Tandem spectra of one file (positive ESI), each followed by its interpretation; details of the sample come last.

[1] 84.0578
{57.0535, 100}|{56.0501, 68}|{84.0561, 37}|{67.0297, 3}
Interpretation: C3H6N3+; most likely C3H5N3 as [M+H]+. No structure assigned. tR 18.2 min.

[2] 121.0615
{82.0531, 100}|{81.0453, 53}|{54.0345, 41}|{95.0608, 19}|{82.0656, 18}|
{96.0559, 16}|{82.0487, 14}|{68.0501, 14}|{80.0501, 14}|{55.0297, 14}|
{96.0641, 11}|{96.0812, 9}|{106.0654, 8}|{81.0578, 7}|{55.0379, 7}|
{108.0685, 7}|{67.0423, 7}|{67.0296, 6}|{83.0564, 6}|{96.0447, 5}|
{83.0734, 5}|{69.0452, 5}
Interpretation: Low-mass fragments fit 69.0452 C3H5N2+, 68.0501 C4H6N+, 55.0297 C2H3N2+, 54.0345 C3H4N+. Formula: undetermined. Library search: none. tR 18.3 min.

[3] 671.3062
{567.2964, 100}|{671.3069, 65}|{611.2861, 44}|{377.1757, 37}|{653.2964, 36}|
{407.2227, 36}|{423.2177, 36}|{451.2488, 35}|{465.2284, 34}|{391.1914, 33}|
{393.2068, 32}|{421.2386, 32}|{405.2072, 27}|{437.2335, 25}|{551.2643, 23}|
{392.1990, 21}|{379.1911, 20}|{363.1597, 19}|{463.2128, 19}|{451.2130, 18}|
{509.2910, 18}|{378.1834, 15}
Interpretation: C37H43N4O8+; most likely C37H42N4O8 as [M+H]+. No structure assigned. A better scan would help confirm this. tR 18.3 min.
Annotated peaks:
- 363.1597 C23H23O4+
- 378.1834 C22H24N3O3+
- 379.1911 C24H27O4+
- 392.1990 C23H26N3O3+
- 393.2068 C25H29O4+
- 611.2861 C35H39N4O6+ loss of C2H4O2
- 653.2964 C37H41N4O7+ loss of H2O
- 671.3069 C37H43N4O8+ precursor

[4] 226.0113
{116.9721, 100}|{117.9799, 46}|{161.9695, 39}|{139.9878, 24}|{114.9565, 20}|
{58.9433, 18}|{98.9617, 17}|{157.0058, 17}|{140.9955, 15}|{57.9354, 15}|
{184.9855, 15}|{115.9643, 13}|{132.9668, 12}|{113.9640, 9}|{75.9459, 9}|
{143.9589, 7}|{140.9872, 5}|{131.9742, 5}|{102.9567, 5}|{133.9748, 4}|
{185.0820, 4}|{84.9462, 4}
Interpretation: Likely inorganic or metal-containing ion. tR 18.3 min.

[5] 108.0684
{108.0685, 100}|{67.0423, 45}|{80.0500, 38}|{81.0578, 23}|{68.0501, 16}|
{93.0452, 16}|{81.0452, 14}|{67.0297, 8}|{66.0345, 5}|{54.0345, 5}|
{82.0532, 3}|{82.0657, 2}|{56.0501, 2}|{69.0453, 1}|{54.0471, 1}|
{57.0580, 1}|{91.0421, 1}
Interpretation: Mass differences fit HCN to 81.0578. Low-mass fragments fit 93.0452 C5H5N2+, 81.0452 C4H5N2+, 80.0500 C5H6N+, 68.0501 C4H6N+, 67.0297 C3H3N2+, 66.0345 C4H4N+, 54.0345 C3H4N+. Formula: undetermined. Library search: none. tR 18.3 min.

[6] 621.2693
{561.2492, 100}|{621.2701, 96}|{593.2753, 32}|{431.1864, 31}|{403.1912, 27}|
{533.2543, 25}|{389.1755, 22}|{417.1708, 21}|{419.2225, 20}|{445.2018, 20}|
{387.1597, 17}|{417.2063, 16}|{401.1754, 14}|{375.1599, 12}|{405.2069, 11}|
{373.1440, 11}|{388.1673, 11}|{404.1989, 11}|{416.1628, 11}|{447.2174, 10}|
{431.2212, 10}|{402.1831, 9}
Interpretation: C36H37N4O6+; most likely C36H36N4O6 as [M+H]+. No structure assigned. Class: Tetrapyrroles and derivatives. tR 18.3 min.
Annotated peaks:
- 373.1440 C24H21O4+
- 375.1599 C24H23O4+
- 387.1597 C25H23O4+
- 388.1673 C23H22N3O3+
- 389.1755 C25H25O4+
- 401.1754 C26H25O4+
- 402.1831 C24H24N3O3+
- 403.1912 C26H27O4+
- 404.1989 C24H26N3O3+
- 416.1628 C24H22N3O4+
- 417.2063 C27H29O4+
- 419.2225 C27H31O4+
- 447.2174 C28H31O5+ loss of C8H6N4O
- 561.2492 C34H33N4O4+ loss of C2H4O2
- 593.2753 C35H37N4O5+ loss of CO
- 621.2701 C36H37N4O6+ precursor

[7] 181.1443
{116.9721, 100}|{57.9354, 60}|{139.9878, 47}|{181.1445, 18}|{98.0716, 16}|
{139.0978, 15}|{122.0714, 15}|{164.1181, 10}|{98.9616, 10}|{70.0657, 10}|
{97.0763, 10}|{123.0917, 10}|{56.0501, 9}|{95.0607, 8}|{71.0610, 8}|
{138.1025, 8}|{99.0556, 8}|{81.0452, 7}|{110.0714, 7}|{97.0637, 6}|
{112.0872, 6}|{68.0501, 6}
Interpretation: Ion formula C9H17N4+; adduct and structure open. Another ion of the same compound would help confirm this. Much of the strong signal is not assigned to this ion. tR 18.2 min.

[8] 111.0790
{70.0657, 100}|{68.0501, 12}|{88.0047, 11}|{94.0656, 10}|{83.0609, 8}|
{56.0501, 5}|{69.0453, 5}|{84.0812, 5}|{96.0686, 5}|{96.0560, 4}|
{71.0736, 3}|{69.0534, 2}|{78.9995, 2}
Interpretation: Low-mass fragments fit 83.0609 C4H7N2+, 70.0657 C4H8N+, 68.0501 C4H6N+, 56.0501 C3H6N+. Possible markers: 70.0657 (proline immonium). Formula: undetermined. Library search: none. tR 18.2 min.

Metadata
Species: Arabidopsis thaliana
MS platform: Q Exactive
Sample metadata: genotype: sulfotransferase 2a mutant; time: 3 h after wounding; method: C18 reverse phase, positive ESI, Q Exactive; extract: methanol-water (1:1); material: leaves; treatment: wounding; setting: far-red enriched light
Dataset: Athaliana WT mutant 0-6h positive mode
Repository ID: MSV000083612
